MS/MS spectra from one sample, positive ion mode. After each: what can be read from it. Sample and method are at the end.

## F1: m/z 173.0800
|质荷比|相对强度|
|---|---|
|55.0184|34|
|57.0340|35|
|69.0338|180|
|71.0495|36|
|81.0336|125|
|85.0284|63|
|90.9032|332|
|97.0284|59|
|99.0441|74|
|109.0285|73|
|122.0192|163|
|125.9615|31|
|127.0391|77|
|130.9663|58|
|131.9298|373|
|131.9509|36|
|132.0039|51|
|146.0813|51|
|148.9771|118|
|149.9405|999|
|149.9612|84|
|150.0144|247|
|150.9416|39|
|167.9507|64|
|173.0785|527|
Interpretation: Fragments with one fitting formula: 127.0391 C6H7O3+, 99.0441 C5H7O2+, 97.0284 C5H5O2+, 85.0284 C4H5O2+, 81.0336 C5H5O+, 69.0338 C4H5O+. RT = 0.2 min

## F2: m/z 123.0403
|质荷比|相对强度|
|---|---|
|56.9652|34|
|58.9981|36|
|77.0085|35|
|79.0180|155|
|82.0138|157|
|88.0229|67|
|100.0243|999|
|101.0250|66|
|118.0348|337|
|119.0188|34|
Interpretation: Reads as magnesium adduct ion (MgC4H7N2O+). (p = 0.87). RT = 0.2 min

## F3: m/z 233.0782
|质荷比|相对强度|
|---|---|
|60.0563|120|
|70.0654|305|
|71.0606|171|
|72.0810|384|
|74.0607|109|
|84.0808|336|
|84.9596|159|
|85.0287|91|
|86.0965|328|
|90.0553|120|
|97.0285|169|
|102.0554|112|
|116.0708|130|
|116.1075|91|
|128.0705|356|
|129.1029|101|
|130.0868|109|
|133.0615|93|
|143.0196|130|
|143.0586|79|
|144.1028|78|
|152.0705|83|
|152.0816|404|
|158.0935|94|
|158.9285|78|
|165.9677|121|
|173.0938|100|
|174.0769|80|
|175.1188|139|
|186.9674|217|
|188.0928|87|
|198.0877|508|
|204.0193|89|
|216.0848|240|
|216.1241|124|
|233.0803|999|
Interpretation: Fragments with one fitting formula: 152.0816 C7H10N3O+, 152.0705 C8H10NO2+, 130.0868 C6H12NO2+, 129.1029 C6H13N2O+, 116.0708 C5H10NO2+, 102.0554 C4H8NO2+, 97.0285 C5H5O2+, 90.0553 C3H8NO2+, 86.0965 C5H12N+, 85.0287 C4H5O2+, 84.0808 C5H10N+, 74.0607 C3H8NO+, 72.0810 C4H10N+, 71.0606 C3H7N2+, 70.0654 C4H8N+. Possible markers: 86.0965 (leucine or isoleucine immonium), 84.0808 (lysine or pipecolate immonium), 70.0654 (proline immonium). RT = 0.2 min

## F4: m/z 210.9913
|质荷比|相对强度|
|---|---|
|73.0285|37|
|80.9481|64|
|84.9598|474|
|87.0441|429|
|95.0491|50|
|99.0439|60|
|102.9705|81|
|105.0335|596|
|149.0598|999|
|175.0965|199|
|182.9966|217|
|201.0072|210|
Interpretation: Mass differences fit CO to 182.9966. Fragments with one fitting formula: 87.0441 C4H7O2+. RT = 0.2 min

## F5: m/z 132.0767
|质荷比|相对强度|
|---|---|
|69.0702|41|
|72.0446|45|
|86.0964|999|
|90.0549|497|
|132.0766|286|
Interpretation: Composition C4H10N3O2+; not identified further. Some main peaks are unassigned, so the spectrum may be mixed. RT = 0.3 min

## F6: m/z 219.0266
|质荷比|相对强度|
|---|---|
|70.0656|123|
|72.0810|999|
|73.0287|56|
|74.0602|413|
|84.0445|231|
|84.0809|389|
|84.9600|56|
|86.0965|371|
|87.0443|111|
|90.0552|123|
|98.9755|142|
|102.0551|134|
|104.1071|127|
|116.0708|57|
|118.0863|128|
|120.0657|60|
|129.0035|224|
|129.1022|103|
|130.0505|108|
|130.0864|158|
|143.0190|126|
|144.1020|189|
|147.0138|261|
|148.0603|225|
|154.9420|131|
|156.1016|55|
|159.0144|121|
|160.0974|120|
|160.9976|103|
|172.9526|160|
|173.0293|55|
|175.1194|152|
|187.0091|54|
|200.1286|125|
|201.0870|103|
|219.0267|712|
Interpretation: Fragments with one fitting formula: 130.0505 C5H8NO3+, 102.0551 C4H8NO2+, 90.0552 C3H8NO2+, 84.0445 C4H6NO+, 74.0602 C3H8NO+, 73.0287 C3H5O2+, 70.0656 C4H8N+. Possible markers: 84.0445 (glutamate or glutamine fragment). RT = 0.3 min

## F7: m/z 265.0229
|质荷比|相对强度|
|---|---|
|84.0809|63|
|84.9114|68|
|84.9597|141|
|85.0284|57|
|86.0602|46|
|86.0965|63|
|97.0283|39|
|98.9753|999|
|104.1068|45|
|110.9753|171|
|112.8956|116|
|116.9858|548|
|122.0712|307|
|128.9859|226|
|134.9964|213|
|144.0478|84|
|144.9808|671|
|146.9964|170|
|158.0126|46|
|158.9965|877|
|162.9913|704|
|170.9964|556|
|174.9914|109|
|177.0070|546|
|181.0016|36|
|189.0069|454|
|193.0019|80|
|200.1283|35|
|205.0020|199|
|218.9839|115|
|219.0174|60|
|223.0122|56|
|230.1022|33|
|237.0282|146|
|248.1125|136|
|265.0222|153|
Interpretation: Reads as calcium adduct ion (CaC7H13O8+). (p = 0.97). RT = 0.2 min

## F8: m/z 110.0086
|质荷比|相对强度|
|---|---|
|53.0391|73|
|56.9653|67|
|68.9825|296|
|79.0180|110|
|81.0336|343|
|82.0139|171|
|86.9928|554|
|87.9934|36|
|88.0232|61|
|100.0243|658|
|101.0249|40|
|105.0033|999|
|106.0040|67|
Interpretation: Reads as magnesium adduct ion (MgC3H4NO2+). (p = 0.96). RT = 0.2 min

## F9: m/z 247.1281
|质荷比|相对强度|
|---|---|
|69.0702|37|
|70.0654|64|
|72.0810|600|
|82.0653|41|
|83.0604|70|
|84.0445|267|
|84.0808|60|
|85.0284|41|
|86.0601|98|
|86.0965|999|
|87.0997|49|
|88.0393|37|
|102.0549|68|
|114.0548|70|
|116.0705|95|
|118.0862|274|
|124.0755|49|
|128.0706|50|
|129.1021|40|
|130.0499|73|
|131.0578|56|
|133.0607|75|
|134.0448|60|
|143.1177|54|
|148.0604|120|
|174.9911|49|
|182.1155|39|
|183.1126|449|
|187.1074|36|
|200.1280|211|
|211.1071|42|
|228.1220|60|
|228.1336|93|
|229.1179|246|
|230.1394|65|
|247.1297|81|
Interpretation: Ion C10H19N2O5+, likely [M+H]+ of C10H18N2O5; structure open. Likely class: Carboxylic acids and derivatives. (p = 0.96). RT = 0.4 min.
Assigned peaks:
- 70.0654 C4H8N+
- 72.0810 C4H10N+
- 82.0653 C5H8N+
- 83.0604 C4H7N2+
- 84.0445 C4H6NO+
- 84.0808 C5H10N+
- 85.0284 C4H5O2+
- 86.0601 C4H8NO+
- 86.0965 C5H12N+
- 102.0549 C4H8NO2+
- 114.0548 C5H8NO2+
- 116.0705 C5H10NO2+
- 118.0862 C5H12NO2+
- 124.0755 C7H10NO+
- 128.0706 C6H10NO2+
- 129.1021 C6H13N2O+
- 130.0499 C5H8NO3+
- 133.0607 C4H9N2O3+
- 134.0448 C4H8NO4+
- 143.1177 C7H15N2O+
- 148.0604 C5H10NO4+ (loss of C5H9NO)
- 183.1126 C9H15N2O2+ (loss of CH2O2 + H2O)
- 211.1071 C10H15N2O3+ (loss of 2 H2O)
- 229.1179 C10H17N2O4+ (loss of H2O)
- 247.1297 C10H19N2O5+ precursor
Structure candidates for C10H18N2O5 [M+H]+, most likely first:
- Ile-Asp, CCC(C)C(N)C(=O)NC(CC(=O)O)C(=O)O, p=0.13
- Leu-Asp, CC(C)CC(N)C(=O)NC(CC(=O)O)C(=O)O, p=0.11
- Asp-Ile, CCC(C)C(NC(=O)C(N)CC(=O)O)C(=O)O, p=0.07
- none of these, p=0.69

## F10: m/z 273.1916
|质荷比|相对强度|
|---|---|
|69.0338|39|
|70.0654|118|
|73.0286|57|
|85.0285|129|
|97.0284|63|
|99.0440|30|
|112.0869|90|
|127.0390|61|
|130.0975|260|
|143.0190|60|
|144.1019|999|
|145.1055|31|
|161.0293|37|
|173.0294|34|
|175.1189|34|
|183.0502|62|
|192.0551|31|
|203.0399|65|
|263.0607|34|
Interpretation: Composition C12H25N4O3+; not identified further. This scan alone may not settle the call. (p = 0.92). RT = 0.3 min.
Assigned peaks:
- 70.0654 C4H8N+
- 73.0286 C3H5O2+
- 85.0285 C4H5O2+
- 97.0284 C5H5O2+
- 112.0869 C5H10N3+
- 127.0390 C6H7O3+
- 130.0975 C5H12N3O+
- 144.1019 C7H14NO2+

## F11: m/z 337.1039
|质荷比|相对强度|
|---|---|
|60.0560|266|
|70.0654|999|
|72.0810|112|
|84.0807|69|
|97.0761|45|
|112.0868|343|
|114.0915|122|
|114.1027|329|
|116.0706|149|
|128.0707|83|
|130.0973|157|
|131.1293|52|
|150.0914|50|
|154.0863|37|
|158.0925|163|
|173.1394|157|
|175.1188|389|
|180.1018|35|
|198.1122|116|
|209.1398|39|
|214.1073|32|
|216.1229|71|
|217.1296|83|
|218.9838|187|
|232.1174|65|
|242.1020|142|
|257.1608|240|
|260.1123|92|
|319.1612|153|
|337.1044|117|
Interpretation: Fragments with one fitting formula: 173.1394 C7H17N4O+, 150.0914 C9H12NO+, 131.1293 C5H15N4+, 130.0973 C5H12N3O+, 128.0707 C6H10NO2+, 116.0706 C5H10NO2+, 114.1027 C5H12N3+, 114.0915 C6H12NO+, 112.0868 C5H10N3+, 84.0807 C5H10N+, 72.0810 C4H10N+, 70.0654 C4H8N+. Possible markers: 70.0654 (proline immonium). RT = 0.2 min

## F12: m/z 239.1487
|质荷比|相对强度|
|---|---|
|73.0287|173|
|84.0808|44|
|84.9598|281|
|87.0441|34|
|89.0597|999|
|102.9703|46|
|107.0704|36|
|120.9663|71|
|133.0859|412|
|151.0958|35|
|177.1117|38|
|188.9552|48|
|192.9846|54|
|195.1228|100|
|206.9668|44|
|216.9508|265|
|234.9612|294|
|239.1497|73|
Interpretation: [M+H]+ of C10H22O6; probably pentaethylene glycol, OCCOCCOCCOCCOCCO or a near isomer. Likely class: Organooxygen compounds. (p = 0.82). RT = 0.2 min.
Assigned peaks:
- 73.0287 C3H5O2+
- 89.0597 C4H9O2+
- 133.0859 C6H13O3+
- 195.1228 C8H19O5+ (loss of C2H4O)
- 239.1497 C10H23O6+ precursor
Structure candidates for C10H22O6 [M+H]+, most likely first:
- pentaethylene glycol, OCCOCCOCCOCCOCCO, p=0.43
- none of these, p=0.57

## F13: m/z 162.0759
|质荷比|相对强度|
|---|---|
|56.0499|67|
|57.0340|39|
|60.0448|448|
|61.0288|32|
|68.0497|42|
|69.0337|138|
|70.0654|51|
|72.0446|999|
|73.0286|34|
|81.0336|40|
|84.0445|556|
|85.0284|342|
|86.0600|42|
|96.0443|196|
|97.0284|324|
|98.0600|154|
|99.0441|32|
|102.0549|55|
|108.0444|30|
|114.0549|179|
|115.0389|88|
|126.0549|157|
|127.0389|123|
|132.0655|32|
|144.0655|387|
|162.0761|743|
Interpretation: [M+H-H2O]+ of C6H13NO5; a weak lead is 2-amino-3,4,5,6-tetrahydroxyhexanal, NC(C=O)C(O)C(O)C(O)CO or something close to it. Likely class: Organooxygen compounds. (p = 0.59). RT = 0.2 min.
Assigned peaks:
- 56.0499 C3H6N+
- 60.0448 C2H6NO+
- 68.0497 C4H6N+ (loss of C2H6O4)
- 69.0337 C4H5O+ (loss of C2H7NO3)
- 70.0654 C4H8N+ (loss of C2H4O4)
- 72.0446 C3H6NO+ (loss of C3H6O3)
- 84.0445 C4H6NO+ (loss of C2H6O3)
- 85.0284 C4H5O2+ (loss of C2H7NO2)
- 86.0600 C4H8NO+ (loss of C2H4O3)
- 96.0443 C5H6NO+ (loss of CH6O3)
- 97.0284 C5H5O2+ (loss of CH7NO2)
- 98.0600 C5H8NO+ (loss of CH2O2 + H2O)
- 102.0549 C4H8NO2+ (loss of C2H4O2)
- 114.0549 C5H8NO2+ (loss of CH4O2)
- 115.0389 C5H7O3+ (loss of CH5NO)
- 126.0549 C6H8NO2+ (loss of 2 H2O)
- 127.0389 C6H7O3+ (loss of H2O + NH3)
- 144.0655 C6H10NO3+ (loss of H2O)
- 162.0761 C6H12NO4+ precursor
Structure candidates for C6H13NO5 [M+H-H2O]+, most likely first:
- Glucosamine, NC1C(O)OC(CO)C(O)C1O, p=0.30
- 2-amino-3,4,5,6-tetrahydroxyhexanal, NC(C=O)C(O)C(O)C(O)CO, p=0.16
- 3-amino-3-deoxy-glucopyranose, NC1C(O)C(O)OC(CO)C1O, p=0.06
- 4-amino-2,3,5,6-tetrahydroxyhexanal, NC(C(O)CO)C(O)C(O)C=O, p=0.06
- 4-deoxy-4-amino-beta-glucose, NC1C(CO)OC(O)C(O)C1O, p=0.04
- none of these, p=0.38

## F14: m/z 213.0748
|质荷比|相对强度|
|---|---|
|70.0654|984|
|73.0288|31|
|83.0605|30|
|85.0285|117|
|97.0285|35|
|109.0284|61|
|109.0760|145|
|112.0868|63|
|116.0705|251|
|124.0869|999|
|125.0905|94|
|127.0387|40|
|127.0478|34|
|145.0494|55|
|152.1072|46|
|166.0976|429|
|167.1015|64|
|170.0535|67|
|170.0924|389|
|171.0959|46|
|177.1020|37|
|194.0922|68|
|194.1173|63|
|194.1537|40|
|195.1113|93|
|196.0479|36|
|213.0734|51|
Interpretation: [M+K]+ of C6H14N4O2; best candidate, uncertain: Arginine, NC(N)=NCCCC(N)C(=O)O. Likely class: Carboxylic acids and derivatives. This ion alone may not settle the call. (p = 0.65). RT = 0.3 min.
Assigned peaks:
- 70.0654 C4H8N+
- 85.0285 C4H5O2+
- 109.0760 C6H9N2+
- 112.0868 C5H10N3+
- 116.0705 C5H10NO2+ (loss of CH4KN3)
- 124.0869 C6H10N3+ (loss of H4KNO2)
- 213.0734 C6H14KN4O2+ precursor

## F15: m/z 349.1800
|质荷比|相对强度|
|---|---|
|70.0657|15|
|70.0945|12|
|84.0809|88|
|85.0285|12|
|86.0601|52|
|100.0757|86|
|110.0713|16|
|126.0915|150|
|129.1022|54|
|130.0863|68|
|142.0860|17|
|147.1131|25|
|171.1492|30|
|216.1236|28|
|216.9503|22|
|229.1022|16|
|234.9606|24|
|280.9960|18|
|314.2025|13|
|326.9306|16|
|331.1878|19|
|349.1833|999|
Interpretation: Fragments with one fitting formula: 171.1492 C9H19N2O+, 147.1131 C6H15N2O2+, 130.0863 C6H12NO2+, 129.1022 C6H13N2O+, 126.0915 C7H12NO+, 110.0713 C5H8N3+, 100.0757 C5H10NO+, 86.0601 C4H8NO+, 85.0285 C4H5O2+, 84.0809 C5H10N+, 70.0657 C4H8N+. Possible markers: 84.0809 (lysine or pipecolate immonium). RT = 0.2 min

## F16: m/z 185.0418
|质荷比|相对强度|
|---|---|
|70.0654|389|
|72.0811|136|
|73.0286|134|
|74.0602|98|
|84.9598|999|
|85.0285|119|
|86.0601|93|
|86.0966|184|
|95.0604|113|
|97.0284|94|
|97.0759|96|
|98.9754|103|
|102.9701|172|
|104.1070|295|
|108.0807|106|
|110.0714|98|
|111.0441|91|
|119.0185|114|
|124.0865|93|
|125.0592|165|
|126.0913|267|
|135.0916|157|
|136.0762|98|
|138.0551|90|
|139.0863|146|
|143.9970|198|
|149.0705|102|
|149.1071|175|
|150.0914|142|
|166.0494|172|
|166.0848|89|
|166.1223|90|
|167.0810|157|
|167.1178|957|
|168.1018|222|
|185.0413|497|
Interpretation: Fragments with one fitting formula: 85.0285 C4H5O2+, 73.0286 C3H5O2+. RT = 0.3 min

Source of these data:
Source given for the study: environmental samples
Acquired on: Q Exactive
Preparation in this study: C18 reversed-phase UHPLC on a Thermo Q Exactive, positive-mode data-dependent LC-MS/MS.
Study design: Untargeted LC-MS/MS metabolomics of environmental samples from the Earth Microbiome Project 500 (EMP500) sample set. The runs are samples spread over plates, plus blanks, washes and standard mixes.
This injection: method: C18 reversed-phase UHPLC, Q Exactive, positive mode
Study: EMP 500 Metabolomics
Repository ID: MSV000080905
